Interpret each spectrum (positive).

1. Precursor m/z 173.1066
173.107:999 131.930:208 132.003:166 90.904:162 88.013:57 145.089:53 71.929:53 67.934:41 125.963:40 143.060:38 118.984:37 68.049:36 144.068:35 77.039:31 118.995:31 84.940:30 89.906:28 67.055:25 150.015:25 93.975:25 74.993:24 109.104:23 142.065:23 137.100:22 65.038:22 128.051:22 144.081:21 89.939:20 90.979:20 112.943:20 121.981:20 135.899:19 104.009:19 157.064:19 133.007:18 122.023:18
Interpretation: Tentative composition C11H13N2+. This scan alone may not settle the call. Eluted at 27.5 min.

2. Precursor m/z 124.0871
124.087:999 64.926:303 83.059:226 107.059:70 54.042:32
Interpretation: Tentative composition C6H10N3+. Eluted at 26.9 min.

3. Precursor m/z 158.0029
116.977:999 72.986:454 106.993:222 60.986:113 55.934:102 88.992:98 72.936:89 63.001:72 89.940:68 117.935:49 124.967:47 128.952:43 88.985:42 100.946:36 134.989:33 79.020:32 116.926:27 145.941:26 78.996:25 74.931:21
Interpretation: Reads as inorganic or metal-containing ion. Eluted at 27.7 min.

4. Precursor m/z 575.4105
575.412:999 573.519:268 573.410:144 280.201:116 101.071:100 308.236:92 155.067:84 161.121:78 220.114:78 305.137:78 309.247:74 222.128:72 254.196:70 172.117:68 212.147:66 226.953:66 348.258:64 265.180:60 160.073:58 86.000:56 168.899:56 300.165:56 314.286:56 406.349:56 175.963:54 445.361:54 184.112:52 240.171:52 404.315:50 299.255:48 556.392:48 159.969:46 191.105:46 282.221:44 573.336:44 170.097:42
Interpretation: By mass alone: 170.097 C12H12N+, 101.071 C4H9N2O+. Eluted at 25.4 min.

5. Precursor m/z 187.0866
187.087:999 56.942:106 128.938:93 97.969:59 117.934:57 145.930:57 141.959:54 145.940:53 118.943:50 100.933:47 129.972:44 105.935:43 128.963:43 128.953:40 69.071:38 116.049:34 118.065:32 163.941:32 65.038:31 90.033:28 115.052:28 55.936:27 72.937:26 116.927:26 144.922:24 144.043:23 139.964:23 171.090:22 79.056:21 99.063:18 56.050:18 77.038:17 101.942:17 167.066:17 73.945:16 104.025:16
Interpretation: Tentative composition C11H11N2O+. The call may need more than this one scan. Eluted at 27.9 min.

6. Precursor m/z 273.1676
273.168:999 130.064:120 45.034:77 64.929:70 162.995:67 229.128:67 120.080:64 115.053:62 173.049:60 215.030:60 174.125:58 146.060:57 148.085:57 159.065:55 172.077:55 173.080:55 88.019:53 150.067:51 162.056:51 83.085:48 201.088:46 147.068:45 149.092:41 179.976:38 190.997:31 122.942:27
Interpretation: By mass alone: 83.085 C6H11+, 45.034 C2H5O+. Eluted at 26.9 min.

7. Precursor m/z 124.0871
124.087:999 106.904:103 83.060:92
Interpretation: Ion formula C6H10N3+; adduct and structure open. This scan alone may not settle the call. Eluted at 25.6 min.

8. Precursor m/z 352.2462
81.018:999[CH5O4+] 194.117:517 165.113:275[C7H17O4+] 150.090:214[C7H13NNaO+] 94.026:158[C3H5NNaO+] 136.074:94[C6H11NNaO+] 82.022:81 108.042:70[C4H7NNaO+] 210.110:70[C9H17NNaO3+] 122.057:63[C5H9NNaO+] 192.101:46 195.120:44 90.978:40 179.107:38 148.033:37 109.048:30 216.921:29 123.066:28 177.091:24 97.101:23 164.104:22 208.133:21
Interpretation: Ion C18H35NNaO4+, likely [M+Na]+ of C18H35NO4; structure open. Eluted at 27.3 min.
Structure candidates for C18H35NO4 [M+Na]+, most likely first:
CCCCCCCCC1OOC(CCCCCCCC(N)=O)O1 (in silico) (0.19)
other (0.81)

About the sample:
Organism or sample type: Pseudomonas aeruginosa
Mass spectrometer: timsTOF Pro
Method: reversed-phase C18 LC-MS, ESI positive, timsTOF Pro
Strain: isolate ESP083
Medium: LB medium
Time: grown to OD600 about 2
Extract: methanol
Material: bacterial cell pellet
Project: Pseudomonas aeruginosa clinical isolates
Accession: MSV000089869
